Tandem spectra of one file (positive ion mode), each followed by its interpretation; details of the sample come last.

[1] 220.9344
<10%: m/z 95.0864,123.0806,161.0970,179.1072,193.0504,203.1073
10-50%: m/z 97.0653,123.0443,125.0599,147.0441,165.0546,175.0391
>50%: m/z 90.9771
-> No confident match or formula. Observed at 6.6 min.

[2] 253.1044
<10%: m/z 95.0860 [C7H11+ loss of C4H7NaO5],97.0653 [C6H9O+ loss of C5H9NaO4],99.0444 [C5H7O2+ loss of C6H11NaO3],107.0860 [C8H11+ loss of C3H7NaO5],109.0652 [C7H9O+ loss of C4H9NaO4],109.1015 [C8H13+ loss of C3H5NaO5],111.0807 [C7H11O+ loss of C4H7NaO4],113.0600 [C6H9O2+ loss of C5H9NaO3],115.0756 [C6H11O2+ loss of C5H7NaO3],119.0860 [C9H11+ loss of C2H7NaO5],121.1015 [C9H13+ loss of C2H5NaO5],123.0419 [C5H8NaO2+ loss of C6H10O3],123.0805 [C8H11O+ loss of C3H7NaO4],125.0598 [C7H9O2+ loss of C4H9NaO3],125.0960 [C8H13O+ loss of C3H5NaO4],133.1013 [C10H13+ loss of CH5NaO5],137.0963 [C9H13O+ loss of C2H5NaO4],161.0963 [C11H13O+ loss of H5NaO4],175.1113,177.1280,179.1065 [C11H15O2+ loss of H3NaO3],189.1640,193.1221,207.1378,217.1223,235.1336
10-50%: m/z 165.0889 [C8H14NaO2+ loss of C3H4O3]
>50%: m/z 253.1047 [precursor]
-> Best ion formula, uncertain: C11H18NaO5+. Estimated probability 0.58. Observed at 6.6 min.

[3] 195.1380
<10%: m/z 81.0704 [C6H9+ loss of C6H10O2],85.0653 [C5H9O+ loss of C7H10O],91.0546 [C7H7+ loss of C5H12O2],95.0495 [C6H7O+ loss of C6H12O],109.0651 [C7H9O+ loss of C5H10O],110.0713,123.0808 [C8H11O+ loss of C4H8O],149.0959 [C10H13O+ loss of C2H6O]
10-50%: m/z 79.0548 [C6H7+ loss of C6H12O2],89.0603,93.0704 [C7H9+ loss of C5H10O2],95.0860 [C7H11+ loss of C5H8O2],107.0860 [C8H11+ loss of C4H8O2],109.1016 [C8H13+ loss of C4H6O2],111.0807 [C7H11O+ loss of C5H8O],119.0858 [C9H11+ loss of C3H8O2],121.0652 [C8H9O+ loss of C4H10O],135.0804 [C9H11O+ loss of C3H8O],135.1171 [C10H15+ loss of C2H4O2],149.0597,149.1330 [C11H17+ loss of CH2O2],153.0910 [C9H13O2+ loss of C3H6],159.1170 [C12H15+ loss of 2 H2O],177.1274 [C12H17O+ loss of H2O],195.1370 [precursor]
>50%: m/z 121.1015 [C9H13+ loss of C3H6O2],137.0962 [C9H13O+ loss of C3H6O],138.0663
-> Likely formula C12H18O2 ([M+H]+, ion C12H19O2+). Estimated probability 0.87. Observed at 6.5 min.

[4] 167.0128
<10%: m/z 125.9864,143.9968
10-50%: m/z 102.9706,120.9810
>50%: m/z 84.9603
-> Likely inorganic or metal-containing ion. Estimated probability 0.80. Observed at 6.5 min.

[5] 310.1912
<10%: m/z 101.0603,162.0786,239.1052 [C14H13N3O+•],252.1116,266.9710,281.9952,294.1598,295.2014
10-50%: m/z 238.0975 [C14H12N3O+ loss of C5H12],253.1209 [C15H15N3O+•],254.1290 [C15H16N3O+ loss of C4H8],295.1680 [C18H21N3O+•]
>50%: m/z 310.1917 [precursor]
-> Likely formula C19H23N3O ([M+H]+, ion C19H24N3O+). Estimated probability 0.89. Observed at 6.5 min.

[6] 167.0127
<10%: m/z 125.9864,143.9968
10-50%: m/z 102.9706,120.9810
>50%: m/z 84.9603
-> Likely inorganic or metal-containing ion. Estimated probability 0.80. Observed at 6.6 min.

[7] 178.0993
<10%: m/z 79.0548 [C6H7+ loss of C2H10ClNO],81.0705 [C6H9+ loss of C2H8ClNO],83.0499,84.0814,86.0606 [C4H8NO+ loss of C4H9Cl],88.0762,91.0546,100.0761 [C5H10NO+ loss of C3H7Cl],107.0859,124.1122,142.1227 [C8H16NO+ loss of HCl]
10-50%: m/z 83.0861 [C6H11+ loss of C2H6ClNO],100.1125 [C6H14N+ loss of C2H3ClO],125.0963
>50%: m/z 97.1016 [C7H13+ loss of CH4ClNO],178.0993 [precursor]
-> [M+H]+ of C8H16ClNO; best candidate, uncertain: 8-chlorooctanamide, NC(=O)CCCCCCCCl. Class: Fatty Acyls. Estimated probability 0.64. Observed at 6.5 min.
Candidates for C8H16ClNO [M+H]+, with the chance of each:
  8-chlorooctanamide, NC(=O)CCCCCCCCl: 64%
  not listed: 36%

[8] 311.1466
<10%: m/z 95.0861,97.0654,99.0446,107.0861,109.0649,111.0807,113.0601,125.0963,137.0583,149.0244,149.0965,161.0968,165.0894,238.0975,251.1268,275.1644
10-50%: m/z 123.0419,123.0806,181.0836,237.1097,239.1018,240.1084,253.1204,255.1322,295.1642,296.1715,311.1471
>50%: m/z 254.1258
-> Best ion formula, uncertain: C14H24NaO6+. This scan alone may not settle the call. Observed at 6.5 min.

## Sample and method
Acquired on: Q Exactive
Method: positive mode
Run type: blank
Dataset: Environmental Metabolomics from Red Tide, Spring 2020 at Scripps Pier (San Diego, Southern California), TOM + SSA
